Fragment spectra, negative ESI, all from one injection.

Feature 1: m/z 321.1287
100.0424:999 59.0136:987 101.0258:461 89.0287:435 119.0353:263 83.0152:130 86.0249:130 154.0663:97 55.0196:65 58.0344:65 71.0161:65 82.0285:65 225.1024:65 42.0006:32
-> Low-mass fragments fit 86.0249 C3H4NO2-, 59.0136 C2H3O2-, 55.0196 C3H3O-. Elutes at 7.0 min.

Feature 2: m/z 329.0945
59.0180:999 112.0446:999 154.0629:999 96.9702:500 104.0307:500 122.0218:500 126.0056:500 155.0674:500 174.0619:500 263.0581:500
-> Best ion formula, uncertain: C11H18N2NaO8-. This ion alone may not settle the call. Some main peaks are unassigned, so the spectrum may be mixed. Elutes at 7.0 min.

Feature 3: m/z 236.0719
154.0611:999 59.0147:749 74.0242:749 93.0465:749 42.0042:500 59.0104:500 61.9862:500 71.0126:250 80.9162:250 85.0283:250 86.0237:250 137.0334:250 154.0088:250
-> Low-mass fragments fit 86.0237 C3H4NO2-, 74.0242 C2H4NO2-, 71.0126 C3H3O2-, 59.0147 C2H3O2-. Commonly read as 74.0242 (glycinate), though other structures fit. Ranked ion formulas (unconfirmed): C7H14N3O4S-, score 0.09. Elutes at 7.0 min.

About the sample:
Sample origin: Homo sapiens
Acquired on: ABI Sciex 6600 TripleTOF
This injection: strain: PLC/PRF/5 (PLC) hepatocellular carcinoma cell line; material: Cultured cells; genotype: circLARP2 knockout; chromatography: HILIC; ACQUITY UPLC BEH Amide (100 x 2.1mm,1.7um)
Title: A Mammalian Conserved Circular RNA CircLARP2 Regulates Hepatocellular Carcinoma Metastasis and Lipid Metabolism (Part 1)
